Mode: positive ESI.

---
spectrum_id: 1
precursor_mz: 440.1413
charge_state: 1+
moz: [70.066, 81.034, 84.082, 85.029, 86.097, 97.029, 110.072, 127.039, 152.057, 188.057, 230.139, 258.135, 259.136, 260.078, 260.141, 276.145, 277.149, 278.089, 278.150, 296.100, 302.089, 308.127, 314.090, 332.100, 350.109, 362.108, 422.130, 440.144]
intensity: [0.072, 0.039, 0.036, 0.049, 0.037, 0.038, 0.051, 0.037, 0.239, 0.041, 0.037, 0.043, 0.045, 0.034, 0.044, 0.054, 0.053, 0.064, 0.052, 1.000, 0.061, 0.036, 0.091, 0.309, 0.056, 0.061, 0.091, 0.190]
ion: ["C4H8N+", null, null, "C4H5O2+", null, null, "C5H8N3+", null, "C5H6N5O+", null, null, null, null, null, null, null, null, "C11H12N5O4+", null, "C11H14N5O5+", "C13H12N5O4+", null, "C14H12N5O4+", null, null, null, null, "C17H22N5O9+ (precursor)"]
-> Ion formula probably C17H22N5O9+. Estimated probability 0.75. Retention 5.2 min.

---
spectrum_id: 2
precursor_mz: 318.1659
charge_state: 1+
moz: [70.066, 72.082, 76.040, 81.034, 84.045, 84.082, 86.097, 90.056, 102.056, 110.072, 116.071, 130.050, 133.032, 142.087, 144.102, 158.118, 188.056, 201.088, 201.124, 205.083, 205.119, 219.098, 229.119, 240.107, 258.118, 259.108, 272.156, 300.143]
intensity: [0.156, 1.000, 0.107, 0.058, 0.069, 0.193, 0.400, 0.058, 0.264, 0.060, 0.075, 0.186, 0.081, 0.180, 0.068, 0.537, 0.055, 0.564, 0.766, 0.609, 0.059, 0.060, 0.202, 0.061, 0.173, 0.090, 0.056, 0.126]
ion: ["C4H8N+", "C4H10N+", "C2H6NO2+", "C5H5O+", "C4H6NO+", "C5H10N+", "C5H12N+", "C3H8NO2+", "C4H8NO2+", "C5H8N3+", "C5H10NO2+", "C5H8NO3+", null, "C7H12NO2+", "C7H14NO2+", "C8H16NO2+", "C7H10NO5+", "C8H13N2O4+", "C9H17N2O3+", "C7H13N2O5+", "C8H17N2O4+", "C8H15N2O5+ loss of C5H9NO", "C10H17N2O4+ loss of C3H7NO2", null, null, null, null, null]
-> Tentatively Val-Glu-Ala, CC(NC(=O)C(CCC(=O)O)NC(=O)C(N)C(C)C)C(=O)O or a related isomer (C13H23N3O6, [M+H]+). Likely class: Polypeptides. Estimated probability 0.51. Retention 5.2 min.
Ranked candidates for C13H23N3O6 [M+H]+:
- Val-Glu-Ala, CC(NC(=O)C(CCC(=O)O)NC(=O)C(N)C(C)C)C(=O)O 0.45
- Val-Ala-Glu, CC(NC(=O)C(N)C(C)C)C(=O)NC(CCC(=O)O)C(=O)O 0.07
- none of these 0.48

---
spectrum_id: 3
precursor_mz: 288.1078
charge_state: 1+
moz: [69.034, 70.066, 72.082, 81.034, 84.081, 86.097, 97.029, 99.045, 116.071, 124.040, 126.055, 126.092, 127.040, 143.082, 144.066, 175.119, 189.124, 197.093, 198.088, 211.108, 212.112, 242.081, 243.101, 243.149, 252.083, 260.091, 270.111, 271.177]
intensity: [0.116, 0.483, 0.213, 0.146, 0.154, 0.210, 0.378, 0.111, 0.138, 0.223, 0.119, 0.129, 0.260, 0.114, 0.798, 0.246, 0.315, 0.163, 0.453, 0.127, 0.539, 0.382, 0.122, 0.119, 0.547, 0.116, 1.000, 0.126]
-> Mass differences fit C6H10O5 to 126.055. By mass alone: 144.066 C6H10NO3+, 143.082 C6H11N2O2+, 127.040 C6H7O3+, 126.092 C7H12NO+, 126.055 C6H8NO2+, 124.040 C6H6NO2+, 116.071 C5H10NO2+, 99.045 C5H7O2+, 97.029 C5H5O2+, 86.097 C5H12N+, 84.081 C5H10N+, 81.034 C5H5O+, 72.082 C4H10N+, 70.066 C4H8N+. Commonly read as 86.097 (leucine or isoleucine immonium), 84.081 (lysine or pipecolate immonium), 70.066 (proline immonium), though other structures fit. Retention 5.2 min.

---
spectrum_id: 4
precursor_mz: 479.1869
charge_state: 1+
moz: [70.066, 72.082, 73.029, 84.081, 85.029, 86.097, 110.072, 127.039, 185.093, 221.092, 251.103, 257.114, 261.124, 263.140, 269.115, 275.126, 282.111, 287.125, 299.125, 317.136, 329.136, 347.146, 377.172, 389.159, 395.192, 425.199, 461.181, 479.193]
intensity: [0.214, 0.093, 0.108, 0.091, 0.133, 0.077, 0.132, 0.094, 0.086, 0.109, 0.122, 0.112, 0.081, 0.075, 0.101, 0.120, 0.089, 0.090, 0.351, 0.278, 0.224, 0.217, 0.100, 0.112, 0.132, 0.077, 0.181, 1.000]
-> Mass differences fit C5H8O4 to 347.146, C6H10O5 to 317.136, C6H12O6 to 299.125. By mass alone: 127.039 C6H7O3+, 110.072 C5H8N3+, 86.097 C5H12N+, 84.081 C5H10N+, 72.082 C4H10N+, 70.066 C4H8N+. Commonly read as 110.072 (histidine immonium), 86.097 (leucine or isoleucine immonium), 84.081 (lysine or pipecolate immonium), though other structures fit. Retention 5.2 min.

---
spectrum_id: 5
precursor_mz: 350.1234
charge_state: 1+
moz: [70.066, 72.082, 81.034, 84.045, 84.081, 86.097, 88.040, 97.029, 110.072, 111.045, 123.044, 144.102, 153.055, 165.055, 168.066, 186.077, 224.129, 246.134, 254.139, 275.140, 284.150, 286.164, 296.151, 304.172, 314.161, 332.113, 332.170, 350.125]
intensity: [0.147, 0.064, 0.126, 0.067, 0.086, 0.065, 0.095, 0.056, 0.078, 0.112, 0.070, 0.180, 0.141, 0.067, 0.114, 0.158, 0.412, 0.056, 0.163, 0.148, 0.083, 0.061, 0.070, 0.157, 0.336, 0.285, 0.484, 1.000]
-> Mass differences fit H2O to 332.113. By mass alone: 168.066 C8H10NO3+, 153.055 C8H9O3+, 144.102 C7H14NO2+, 123.044 C7H7O2+, 111.045 C6H7O2+, 110.072 C5H8N3+, 97.029 C5H5O2+, 88.040 C3H6NO2+, 86.097 C5H12N+, 84.081 C5H10N+, 84.045 C4H6NO+, 81.034 C5H5O+. Commonly read as 110.072 (histidine immonium), 84.081 (lysine or pipecolate immonium), though other structures fit. Retention 5.2 min.

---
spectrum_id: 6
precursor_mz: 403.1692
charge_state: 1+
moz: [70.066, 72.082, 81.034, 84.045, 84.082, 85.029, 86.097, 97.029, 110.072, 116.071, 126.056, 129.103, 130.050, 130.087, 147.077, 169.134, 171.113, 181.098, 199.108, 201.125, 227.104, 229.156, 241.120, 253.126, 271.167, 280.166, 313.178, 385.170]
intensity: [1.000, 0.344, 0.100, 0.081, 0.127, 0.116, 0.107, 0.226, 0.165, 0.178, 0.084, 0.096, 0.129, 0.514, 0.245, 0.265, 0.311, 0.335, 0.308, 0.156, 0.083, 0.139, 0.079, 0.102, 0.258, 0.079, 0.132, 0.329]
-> By mass alone: 171.113 C8H15N2O2+, 169.134 C9H17N2O+, 147.077 C5H11N2O3+, 130.087 C6H12NO2+, 130.050 C5H8NO3+, 129.103 C6H13N2O+, 126.056 C6H8NO2+, 116.071 C5H10NO2+, 110.072 C5H8N3+, 97.029 C5H5O2+, 86.097 C5H12N+, 85.029 C4H5O2+, 84.082 C5H10N+, 84.045 C4H6NO+, 81.034 C5H5O+. Commonly read as 110.072 (histidine immonium), though other structures fit. Retention 5.2 min.

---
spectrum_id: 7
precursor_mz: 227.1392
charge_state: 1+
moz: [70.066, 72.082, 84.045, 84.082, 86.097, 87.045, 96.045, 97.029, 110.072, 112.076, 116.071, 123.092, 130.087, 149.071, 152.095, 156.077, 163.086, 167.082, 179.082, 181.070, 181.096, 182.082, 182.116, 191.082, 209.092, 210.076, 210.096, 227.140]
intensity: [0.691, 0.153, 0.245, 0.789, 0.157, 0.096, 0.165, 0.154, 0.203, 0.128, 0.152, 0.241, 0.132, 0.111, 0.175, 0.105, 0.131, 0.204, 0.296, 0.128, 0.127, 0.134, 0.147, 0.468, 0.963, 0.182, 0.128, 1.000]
ion: ["C4H8N+", "C4H10N+", "C4H6NO+", "C5H10N+", "C5H12N+", "C4H7O2+", "C5H6NO+", "C5H5O2+", null, "C6H10NO+", "C5H10NO2+", "C7H11N2+", "C6H12NO2+ loss of C5H7NO", "C8H9N2O+ loss of C3H10O2", "C8H12N2O+•", null, "C9H11N2O+ loss of C2H8O2", "C8H11N2O2+ loss of C3H8O", "C9H11N2O2+ loss of C2H8O", null, null, "C9H12NO3+ loss of C2H7N", null, null, null, null, null, "C11H19N2O3+ (precursor)"]
-> Likely formula C11H18N2O3 ([M+H]+, ion C11H19N2O3+). This scan alone may not settle the call. Estimated probability 0.83. Retention 5.2 min.

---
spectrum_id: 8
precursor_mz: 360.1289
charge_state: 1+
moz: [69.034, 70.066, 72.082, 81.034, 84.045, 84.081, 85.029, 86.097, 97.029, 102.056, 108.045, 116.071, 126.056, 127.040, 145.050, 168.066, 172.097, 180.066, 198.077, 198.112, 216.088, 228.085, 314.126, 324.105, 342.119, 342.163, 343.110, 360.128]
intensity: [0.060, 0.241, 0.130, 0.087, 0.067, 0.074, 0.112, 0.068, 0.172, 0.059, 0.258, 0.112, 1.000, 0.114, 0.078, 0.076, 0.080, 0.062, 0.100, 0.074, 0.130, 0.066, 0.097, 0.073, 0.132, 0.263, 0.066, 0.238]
ion: ["C4H5O+", "C4H8N+", "C4H10N+", "C5H5O+", "C4H6NO+", "C5H10N+", "C4H5O2+", "C5H12N+", "C5H5O2+", "C4H8NO2+", "C6H6NO+", "C5H10NO2+", "C6H8NO2+", "C6H7O3+", "C6H9O4+", "C8H10NO3+", "C8H14NO3+", "C9H10NO3+", "C9H12NO4+", "C10H16NO3+", "C9H14NO5+", null, null, null, null, null, null, "C15H22NO9+ (precursor)"]
-> Likely formula C15H21NO9 ([M+H]+, ion C15H22NO9+). Estimated probability 0.87. Retention 5.2 min.

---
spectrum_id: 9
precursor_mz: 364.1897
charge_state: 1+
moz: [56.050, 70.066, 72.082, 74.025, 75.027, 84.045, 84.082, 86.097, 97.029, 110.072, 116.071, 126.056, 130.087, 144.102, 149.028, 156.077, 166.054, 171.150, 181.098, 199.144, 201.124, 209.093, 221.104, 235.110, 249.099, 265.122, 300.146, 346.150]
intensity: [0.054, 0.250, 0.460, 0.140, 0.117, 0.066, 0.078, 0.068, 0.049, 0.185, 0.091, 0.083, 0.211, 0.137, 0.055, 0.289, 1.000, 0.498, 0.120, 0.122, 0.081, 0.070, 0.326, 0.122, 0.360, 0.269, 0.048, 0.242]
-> Formula candidates: C15H30N3O5S+, score 0.09. By mass alone: 171.150 C9H19N2O+, 156.077 C6H10N3O2+, 144.102 C7H14NO2+, 130.087 C6H12NO2+, 126.056 C6H8NO2+, 116.071 C5H10NO2+, 110.072 C5H8N3+, 86.097 C5H12N+, 84.082 C5H10N+, 84.045 C4H6NO+, 72.082 C4H10N+. Commonly read as 110.072 (histidine immonium), though other structures fit. Retention 5.2 min.

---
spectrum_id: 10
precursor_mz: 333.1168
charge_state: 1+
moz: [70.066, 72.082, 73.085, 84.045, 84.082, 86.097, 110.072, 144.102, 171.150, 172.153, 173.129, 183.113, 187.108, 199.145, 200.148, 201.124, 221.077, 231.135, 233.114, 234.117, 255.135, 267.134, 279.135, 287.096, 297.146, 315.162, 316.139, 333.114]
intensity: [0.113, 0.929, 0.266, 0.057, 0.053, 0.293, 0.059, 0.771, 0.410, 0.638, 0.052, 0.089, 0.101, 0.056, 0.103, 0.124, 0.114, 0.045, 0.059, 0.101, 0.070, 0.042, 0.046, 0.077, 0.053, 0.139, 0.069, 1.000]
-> By mass alone: 144.102 C7H14NO2+, 110.072 C5H8N3+, 86.097 C5H12N+, 84.082 C5H10N+, 84.045 C4H6NO+, 72.082 C4H10N+. Commonly read as 86.097 (leucine or isoleucine immonium), though other structures fit. Retention 5.2 min.

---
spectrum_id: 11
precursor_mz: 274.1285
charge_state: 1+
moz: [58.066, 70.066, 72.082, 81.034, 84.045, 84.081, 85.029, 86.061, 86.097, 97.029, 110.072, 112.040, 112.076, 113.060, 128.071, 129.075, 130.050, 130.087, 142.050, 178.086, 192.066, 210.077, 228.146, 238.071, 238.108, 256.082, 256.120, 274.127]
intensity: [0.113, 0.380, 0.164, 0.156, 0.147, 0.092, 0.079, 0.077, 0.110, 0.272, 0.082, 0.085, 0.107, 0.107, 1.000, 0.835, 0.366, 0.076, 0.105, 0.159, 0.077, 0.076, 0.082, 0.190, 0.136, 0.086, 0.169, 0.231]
ion: ["C3H8N+", "C4H8N+", "C4H10N+", "C5H5O+", "C4H6NO+", "C5H10N+", "C4H5O2+", "C4H8NO+", "C5H12N+", "C5H5O2+", null, "C5H6NO2+", "C6H10NO+", "C6H9O2+", "C6H10NO2+", null, "C5H8NO3+", "C6H12NO2+", "C6H8NO3+", "C10H12NO2+ loss of C2H8O4", "C10H10NO3+ loss of C2H10O3", "C10H12NO4+ loss of C2H8O2", null, null, "C12H16NO4+ loss of 2 H2O", null, "C12H18NO5+ loss of H2O", "C12H20NO6+ (precursor)"]
-> Ion formula probably C12H20NO6+. Estimated probability 0.82. Retention 5.2 min.

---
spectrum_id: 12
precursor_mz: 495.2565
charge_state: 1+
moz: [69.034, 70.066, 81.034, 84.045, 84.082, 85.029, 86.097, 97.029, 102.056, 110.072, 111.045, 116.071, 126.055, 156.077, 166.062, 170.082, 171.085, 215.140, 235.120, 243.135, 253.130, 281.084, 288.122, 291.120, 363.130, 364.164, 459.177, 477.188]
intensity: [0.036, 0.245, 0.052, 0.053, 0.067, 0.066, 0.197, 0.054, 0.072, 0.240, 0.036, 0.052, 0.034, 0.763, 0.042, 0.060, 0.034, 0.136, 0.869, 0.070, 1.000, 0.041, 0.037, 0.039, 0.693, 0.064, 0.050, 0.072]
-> By mass alone: 170.082 C8H12NO3+, 156.077 C6H10N3O2+, 116.071 C5H10NO2+, 110.072 C5H8N3+, 102.056 C4H8NO2+, 97.029 C5H5O2+, 86.097 C5H12N+, 85.029 C4H5O2+, 84.082 C5H10N+, 84.045 C4H6NO+, 81.034 C5H5O+, 70.066 C4H8N+. Commonly read as 110.072 (histidine immonium), 86.097 (leucine or isoleucine immonium), 70.066 (proline immonium), though other structures fit. Retention 5.2 min.

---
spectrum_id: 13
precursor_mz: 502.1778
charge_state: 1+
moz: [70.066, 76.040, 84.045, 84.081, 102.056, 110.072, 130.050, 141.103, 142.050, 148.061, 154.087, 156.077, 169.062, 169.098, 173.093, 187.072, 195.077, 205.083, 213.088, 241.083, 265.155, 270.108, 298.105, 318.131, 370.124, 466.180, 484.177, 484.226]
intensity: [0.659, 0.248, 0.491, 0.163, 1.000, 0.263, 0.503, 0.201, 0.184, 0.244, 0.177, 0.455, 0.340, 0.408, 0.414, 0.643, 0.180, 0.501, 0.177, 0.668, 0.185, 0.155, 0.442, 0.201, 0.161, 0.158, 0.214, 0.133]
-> Formula candidates: C19H28N5O11+, score 0.29. By mass alone: 173.093 C7H13N2O3+, 169.098 C8H13N2O2+, 169.062 C7H9N2O3+, 156.077 C6H10N3O2+, 154.087 C8H12NO2+, 142.050 C6H8NO3+, 141.103 C7H13N2O+, 130.050 C5H8NO3+, 110.072 C5H8N3+, 102.056 C4H8NO2+, 84.081 C5H10N+, 84.045 C4H6NO+, 70.066 C4H8N+. Commonly read as 110.072 (histidine immonium), 84.081 (lysine or pipecolate immonium), 84.045 (glutamate or glutamine fragment), though other structures fit. Retention 5.2 min.

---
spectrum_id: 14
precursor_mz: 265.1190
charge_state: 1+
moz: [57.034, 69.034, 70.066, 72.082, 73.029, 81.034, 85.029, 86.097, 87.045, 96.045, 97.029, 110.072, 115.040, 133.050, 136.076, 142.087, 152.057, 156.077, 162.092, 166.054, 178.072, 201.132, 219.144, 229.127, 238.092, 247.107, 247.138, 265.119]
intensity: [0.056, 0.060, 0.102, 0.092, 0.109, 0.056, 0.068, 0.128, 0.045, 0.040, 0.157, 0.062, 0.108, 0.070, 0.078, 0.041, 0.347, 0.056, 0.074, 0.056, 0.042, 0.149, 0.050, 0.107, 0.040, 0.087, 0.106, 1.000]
ion: ["C3H5O+", "C4H5O+", "C4H8N+", "C4H10N+", "C3H5O2+", "C5H5O+", "C4H5O2+", "C5H12N+", "C4H7O2+", "C5H6NO+", "C5H5O2+", null, "C5H7O3+", "C5H9O4+", "C8H10NO+", "C7H12NO2+", null, null, "C10H12NO+", "C11H6N2+•", null, null, null, null, null, null, null, "C13H17N2O4+ (precursor)"]
-> Ion formula C13H17N2O4+; adduct and structure open. Estimated probability 0.97. Retention 5.2 min.

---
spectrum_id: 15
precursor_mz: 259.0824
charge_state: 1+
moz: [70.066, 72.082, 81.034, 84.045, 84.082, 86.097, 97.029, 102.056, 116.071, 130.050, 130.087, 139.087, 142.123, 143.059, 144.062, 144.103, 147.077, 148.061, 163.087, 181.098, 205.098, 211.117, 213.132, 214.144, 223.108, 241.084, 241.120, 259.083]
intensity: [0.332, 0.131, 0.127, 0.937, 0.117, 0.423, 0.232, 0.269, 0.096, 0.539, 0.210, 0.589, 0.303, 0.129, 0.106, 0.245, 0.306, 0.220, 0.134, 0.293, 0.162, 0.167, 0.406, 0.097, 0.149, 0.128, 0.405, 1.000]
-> Ion formula probably C12H11N4O3+. The call may need more than this one scan. Retention 5.2 min.

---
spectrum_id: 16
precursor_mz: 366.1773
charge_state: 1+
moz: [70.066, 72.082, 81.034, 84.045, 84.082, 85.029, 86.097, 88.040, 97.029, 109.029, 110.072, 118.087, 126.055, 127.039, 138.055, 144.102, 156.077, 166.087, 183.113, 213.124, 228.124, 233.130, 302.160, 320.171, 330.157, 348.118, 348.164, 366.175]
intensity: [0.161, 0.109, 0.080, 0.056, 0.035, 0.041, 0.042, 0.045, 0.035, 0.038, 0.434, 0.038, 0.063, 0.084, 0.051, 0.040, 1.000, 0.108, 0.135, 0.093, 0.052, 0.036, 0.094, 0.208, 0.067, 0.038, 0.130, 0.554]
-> Formula candidates: C16H24N5O5+, score 0.75. The first would be C16H23N5O5 as [M+H]+. Under C16H24N5O5+: main product ions: 330.157 C16H20N5O3+, 228.124 C11H18NO4+, 213.124 C10H17N2O3+, 183.113 C9H15N2O2+, 166.087 C9H12NO2+, 156.077 C6H10N3O2+, 138.055 C7H8NO2+, 127.039 C6H7O3+, 126.055 C6H8NO2+, 110.072 C5H8N3+, 88.040 C3H6NO2+, 86.097 C5H12N+, 85.029 C4H5O2+, 84.045 C4H6NO+, 81.034 C5H5O+, 72.082 C4H10N+, 70.066 C4H8N+. Retention 5.2 min.

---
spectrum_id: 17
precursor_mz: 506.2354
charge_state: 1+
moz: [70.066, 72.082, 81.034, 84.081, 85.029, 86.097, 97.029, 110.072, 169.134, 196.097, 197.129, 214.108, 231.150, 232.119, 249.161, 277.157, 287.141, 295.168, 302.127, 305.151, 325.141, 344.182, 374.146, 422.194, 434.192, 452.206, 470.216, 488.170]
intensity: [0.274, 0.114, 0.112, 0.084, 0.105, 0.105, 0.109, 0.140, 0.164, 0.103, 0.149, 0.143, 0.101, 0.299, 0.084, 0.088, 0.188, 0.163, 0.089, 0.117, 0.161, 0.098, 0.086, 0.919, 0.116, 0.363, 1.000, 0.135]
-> Mass differences fit 2 H2O to 470.216, 3 H2O to 452.206. By mass alone: 169.134 C9H17N2O+, 110.072 C5H8N3+, 97.029 C5H5O2+, 86.097 C5H12N+, 85.029 C4H5O2+, 84.081 C5H10N+, 81.034 C5H5O+, 72.082 C4H10N+. Retention 5.2 min.

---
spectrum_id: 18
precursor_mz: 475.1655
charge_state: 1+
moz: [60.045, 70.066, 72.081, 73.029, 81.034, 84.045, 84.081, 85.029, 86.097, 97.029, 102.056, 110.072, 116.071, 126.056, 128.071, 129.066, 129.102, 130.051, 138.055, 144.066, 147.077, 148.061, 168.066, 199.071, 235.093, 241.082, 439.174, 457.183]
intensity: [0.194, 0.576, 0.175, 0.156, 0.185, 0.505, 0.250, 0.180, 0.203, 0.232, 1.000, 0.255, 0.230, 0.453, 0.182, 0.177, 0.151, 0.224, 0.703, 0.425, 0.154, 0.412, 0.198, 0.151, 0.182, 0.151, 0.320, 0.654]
ion: ["C2H6NO+", "C4H8N+", "C4H10N+", "C3H5O2+", "C5H5O+", "C4H6NO+", "C5H10N+", "C4H5O2+", "C5H12N+", "C5H5O2+", "C4H8NO2+", "C5H8N3+", "C5H10NO2+", "C6H8NO2+", "C6H10NO2+", "C5H9N2O2+", "C6H13N2O+", "C5H8NO3+", "C7H8NO2+", "C6H10NO3+", "C5H11N2O3+", "C5H10NO4+", "C8H10NO3+", null, "C8H15N2O6+", "C10H13N2O5+", null, null]
-> Ion formula probably C18H27N4O11+. Estimated probability 0.56. Retention 5.2 min.

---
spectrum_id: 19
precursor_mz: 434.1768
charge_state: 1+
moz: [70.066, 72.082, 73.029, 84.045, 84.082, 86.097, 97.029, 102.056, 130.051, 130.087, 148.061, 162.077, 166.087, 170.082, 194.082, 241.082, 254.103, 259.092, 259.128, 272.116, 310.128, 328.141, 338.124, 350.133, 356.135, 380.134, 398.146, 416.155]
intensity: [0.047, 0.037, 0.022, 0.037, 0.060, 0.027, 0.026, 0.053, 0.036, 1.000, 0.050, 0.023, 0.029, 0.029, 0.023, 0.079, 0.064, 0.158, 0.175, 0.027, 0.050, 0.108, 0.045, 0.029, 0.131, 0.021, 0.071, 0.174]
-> By mass alone: 130.087 C6H12NO2+, 102.056 C4H8NO2+, 84.082 C5H10N+. Retention 5.2 min.

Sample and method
Source given for the study: cereal vinegar sediment (food)
MS platform: Q Exactive HF-X
Run details: extract: 80% methanol; method: positive mode, HSS T3, Q Exactive HF-X; material: cereal vinegar sediment
Dataset: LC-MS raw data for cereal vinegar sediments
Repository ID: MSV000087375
